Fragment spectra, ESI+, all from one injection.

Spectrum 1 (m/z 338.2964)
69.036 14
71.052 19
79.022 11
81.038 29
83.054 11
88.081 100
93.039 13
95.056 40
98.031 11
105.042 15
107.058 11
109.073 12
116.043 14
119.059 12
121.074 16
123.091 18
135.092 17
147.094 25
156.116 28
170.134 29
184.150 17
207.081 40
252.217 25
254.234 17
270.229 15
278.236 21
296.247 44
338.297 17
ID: Fragments with one fitting formula: 135.092 C8H11N2+, 123.091 C7H11N2+. Observed at 198 s.

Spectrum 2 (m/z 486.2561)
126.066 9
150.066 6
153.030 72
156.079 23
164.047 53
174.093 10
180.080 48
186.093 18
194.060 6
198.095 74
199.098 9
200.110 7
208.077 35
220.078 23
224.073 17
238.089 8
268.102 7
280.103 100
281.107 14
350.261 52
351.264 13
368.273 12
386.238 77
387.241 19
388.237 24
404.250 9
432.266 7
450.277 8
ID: Fragments with one fitting formula: 153.030 C6H5N2O3+, 126.066 C5H8N3O+. Observed at 198 s.

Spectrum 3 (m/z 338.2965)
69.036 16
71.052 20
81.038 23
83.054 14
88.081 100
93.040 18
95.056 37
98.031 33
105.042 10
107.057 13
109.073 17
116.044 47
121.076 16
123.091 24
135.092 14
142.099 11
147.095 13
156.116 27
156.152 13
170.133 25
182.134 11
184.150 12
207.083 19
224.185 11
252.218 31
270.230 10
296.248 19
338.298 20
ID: Fragments with one fitting formula: 135.092 C8H11N2+, 121.076 C7H9N2+. Observed at 199 s.

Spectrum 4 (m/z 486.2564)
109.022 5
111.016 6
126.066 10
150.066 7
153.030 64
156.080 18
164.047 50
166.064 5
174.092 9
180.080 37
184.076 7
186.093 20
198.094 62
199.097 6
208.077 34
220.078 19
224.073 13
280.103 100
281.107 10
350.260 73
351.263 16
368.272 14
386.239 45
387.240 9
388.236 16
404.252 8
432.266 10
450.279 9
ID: Fragments with one fitting formula: 156.080 C11H10N+, 153.030 C6H5N2O3+, 126.066 C5H8N3O+. Observed at 200 s.

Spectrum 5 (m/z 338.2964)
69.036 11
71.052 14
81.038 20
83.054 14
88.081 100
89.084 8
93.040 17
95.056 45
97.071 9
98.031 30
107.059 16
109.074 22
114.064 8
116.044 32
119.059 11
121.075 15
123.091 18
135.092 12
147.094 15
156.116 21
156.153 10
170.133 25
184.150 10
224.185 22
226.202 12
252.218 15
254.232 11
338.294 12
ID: Fragments with one fitting formula: 135.092 C8H11N2+. Observed at 201 s.

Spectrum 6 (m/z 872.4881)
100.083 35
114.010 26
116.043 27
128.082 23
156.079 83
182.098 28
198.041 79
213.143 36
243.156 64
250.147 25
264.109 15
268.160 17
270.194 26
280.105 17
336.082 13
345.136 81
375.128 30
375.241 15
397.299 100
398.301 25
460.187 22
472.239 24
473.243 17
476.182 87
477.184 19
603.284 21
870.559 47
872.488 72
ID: Fragments with one fitting formula: 128.082 C5H10N3O+. Observed at 207 s.

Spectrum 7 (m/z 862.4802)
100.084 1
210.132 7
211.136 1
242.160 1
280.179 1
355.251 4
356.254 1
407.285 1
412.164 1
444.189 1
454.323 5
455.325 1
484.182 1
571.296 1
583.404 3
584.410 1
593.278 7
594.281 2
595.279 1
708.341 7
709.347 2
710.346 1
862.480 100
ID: Ion formula probably C45H69N5NaO8S+. This scan alone may not settle the call. Observed at 215 s.
Peak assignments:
- 280.179 C16H23N3Na+
- 355.251 C16H36N4NaOS+
- 407.285 C22H39N4OS+
- 862.480 precursor

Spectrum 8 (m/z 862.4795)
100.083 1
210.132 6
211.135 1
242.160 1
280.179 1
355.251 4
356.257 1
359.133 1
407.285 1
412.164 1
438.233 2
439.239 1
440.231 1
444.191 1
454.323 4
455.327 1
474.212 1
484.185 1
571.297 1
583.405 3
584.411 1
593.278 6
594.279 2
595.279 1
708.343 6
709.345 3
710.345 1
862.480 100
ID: Ion formula probably C45H69N5NaO8S+. This scan alone may not settle the call. Observed at 217 s.
Peak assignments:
- 355.251 C16H36N4NaOS+
- 407.285 C22H39N4OS+
- 862.480 precursor

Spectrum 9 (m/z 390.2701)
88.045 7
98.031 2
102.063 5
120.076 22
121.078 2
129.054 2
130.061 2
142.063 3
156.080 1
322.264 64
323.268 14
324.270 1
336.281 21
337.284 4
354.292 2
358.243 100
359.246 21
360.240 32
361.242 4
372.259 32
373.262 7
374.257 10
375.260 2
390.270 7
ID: Mass differences fit H2O to 372.259, CH4O to 358.243. Observed at 218 s.

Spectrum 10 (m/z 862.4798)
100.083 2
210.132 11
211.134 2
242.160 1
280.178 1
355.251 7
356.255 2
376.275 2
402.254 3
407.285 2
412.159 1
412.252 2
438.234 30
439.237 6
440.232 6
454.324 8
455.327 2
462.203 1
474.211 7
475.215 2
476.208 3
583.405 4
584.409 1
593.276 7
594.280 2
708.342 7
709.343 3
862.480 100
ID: Ion formula probably C45H69N5NaO8S+. Observed at 219 s.
Peak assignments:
- 280.178 C16H23N3Na+
- 593.276 C30H42N4NaO5S+
- 862.480 precursor
Structure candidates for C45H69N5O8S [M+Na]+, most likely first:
- Apratoxin A, CCC(C)C1C(=O)N2CCCC2C(=O)OC(C(C)(C)C)CC(C)CC(O)C(C)C2=NC(C=C(C)C(=O)NC(Cc3ccc(OC)cc3)C(=O)N(C)C(C)C(=O)N1C)CS2, p=12%
- none of these, p=88%

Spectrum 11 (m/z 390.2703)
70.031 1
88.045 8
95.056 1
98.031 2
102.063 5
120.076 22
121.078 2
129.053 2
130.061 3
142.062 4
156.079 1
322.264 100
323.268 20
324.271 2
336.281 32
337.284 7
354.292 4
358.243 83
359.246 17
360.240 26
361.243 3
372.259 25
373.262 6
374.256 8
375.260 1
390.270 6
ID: Mass differences fit H2O to 372.259, CH4O to 358.243. Observed at 220 s.

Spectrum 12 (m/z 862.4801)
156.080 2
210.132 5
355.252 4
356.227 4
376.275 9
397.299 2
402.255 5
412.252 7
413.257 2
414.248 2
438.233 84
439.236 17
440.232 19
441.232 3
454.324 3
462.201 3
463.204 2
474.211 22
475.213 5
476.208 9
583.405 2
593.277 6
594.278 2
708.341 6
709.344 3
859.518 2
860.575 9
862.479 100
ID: Likely formula C45H69N5O8S ([M+Na]+, ion C45H69N5NaO8S+). Observed at 220 s.
Peak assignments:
- 355.252 C18H35N4OS+
- 862.479 precursor
Structure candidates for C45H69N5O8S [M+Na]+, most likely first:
- Apratoxin A, CCC(C)C1C(=O)N2CCCC2C(=O)OC(C(C)(C)C)CC(C)CC(O)C(C)C2=NC(C=C(C)C(=O)NC(Cc3ccc(OC)cc3)C(=O)N(C)C(C)C(=O)N1C)CS2, p=12%
- none of these, p=88%

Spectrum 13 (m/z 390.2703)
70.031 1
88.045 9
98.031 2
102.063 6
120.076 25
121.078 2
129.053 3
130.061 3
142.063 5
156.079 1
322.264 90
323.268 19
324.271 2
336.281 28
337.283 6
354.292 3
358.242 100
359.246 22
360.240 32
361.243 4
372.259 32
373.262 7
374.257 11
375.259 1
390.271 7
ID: Mass differences fit H2O to 372.259, CH4O to 358.242. Observed at 221 s.

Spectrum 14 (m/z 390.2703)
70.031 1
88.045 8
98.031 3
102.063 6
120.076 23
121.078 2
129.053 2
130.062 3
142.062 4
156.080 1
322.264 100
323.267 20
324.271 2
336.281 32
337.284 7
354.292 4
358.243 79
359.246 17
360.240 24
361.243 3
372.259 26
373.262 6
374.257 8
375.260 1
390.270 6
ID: Mass differences fit H2O to 372.259, CH4O to 358.243. Observed at 223 s.

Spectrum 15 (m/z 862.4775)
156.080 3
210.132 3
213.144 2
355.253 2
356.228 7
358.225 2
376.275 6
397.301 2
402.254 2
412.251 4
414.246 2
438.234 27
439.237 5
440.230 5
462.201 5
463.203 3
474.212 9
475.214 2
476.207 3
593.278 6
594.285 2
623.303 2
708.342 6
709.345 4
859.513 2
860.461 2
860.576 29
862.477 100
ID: Likely formula C45H69N5O8S ([M+Na]+, ion C45H69N5NaO8S+). Observed at 223 s.
Peak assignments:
- 210.132 C7H17N5NaO+
- 355.253 C18H35N4OS+
- 862.477 precursor
Structure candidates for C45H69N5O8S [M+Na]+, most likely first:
- Apratoxin A, CCC(C)C1C(=O)N2CCCC2C(=O)OC(C(C)(C)C)CC(C)CC(O)C(C)C2=NC(C=C(C)C(=O)NC(Cc3ccc(OC)cc3)C(=O)N(C)C(C)C(=O)N1C)CS2, p=12%
- none of these, p=88%

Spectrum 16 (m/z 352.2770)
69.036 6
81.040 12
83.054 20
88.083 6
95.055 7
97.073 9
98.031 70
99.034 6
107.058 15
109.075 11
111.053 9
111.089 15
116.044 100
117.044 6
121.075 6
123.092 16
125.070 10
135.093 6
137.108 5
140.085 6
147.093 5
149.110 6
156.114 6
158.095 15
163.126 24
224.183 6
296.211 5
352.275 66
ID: Fragments with one fitting formula: 123.092 C7H11N2+, 121.075 C7H9N2+. Observed at 227 s.

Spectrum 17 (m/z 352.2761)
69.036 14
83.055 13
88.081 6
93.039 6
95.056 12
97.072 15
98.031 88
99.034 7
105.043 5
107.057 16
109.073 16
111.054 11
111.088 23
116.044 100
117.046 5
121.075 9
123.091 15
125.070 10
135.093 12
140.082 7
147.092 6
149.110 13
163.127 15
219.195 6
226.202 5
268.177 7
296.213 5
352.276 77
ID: Fragments with one fitting formula: 147.092 C9H11N2+, 140.082 C6H10N3O+, 123.091 C7H11N2+. Observed at 227 s.

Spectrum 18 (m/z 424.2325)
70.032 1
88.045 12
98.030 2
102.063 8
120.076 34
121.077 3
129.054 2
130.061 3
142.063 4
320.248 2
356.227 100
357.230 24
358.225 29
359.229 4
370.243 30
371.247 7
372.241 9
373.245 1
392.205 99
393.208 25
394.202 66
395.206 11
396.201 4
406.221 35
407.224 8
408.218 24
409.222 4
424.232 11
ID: Mass differences fit H2O to 406.221, CH4O to 392.205. Observed at 231 s.

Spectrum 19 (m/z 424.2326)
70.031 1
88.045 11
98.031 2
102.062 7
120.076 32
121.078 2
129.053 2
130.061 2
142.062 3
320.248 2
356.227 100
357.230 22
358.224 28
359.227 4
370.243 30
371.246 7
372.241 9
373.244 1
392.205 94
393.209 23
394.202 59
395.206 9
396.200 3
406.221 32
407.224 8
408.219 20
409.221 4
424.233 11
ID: Mass differences fit H2O to 406.221, CH4O to 392.205. Observed at 232 s.

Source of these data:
Species: Lyngbya sp.
Instrument: impact HD
This injection: extract: dichloromethane-methanol (2:1); setting: Papua New Guinea; shrimp association: shrimp; latitude and longitude as deposited: 4.27 S, 152.34 E; material: cyanobacterial biomass
Project: Moorena bouillonii extracts
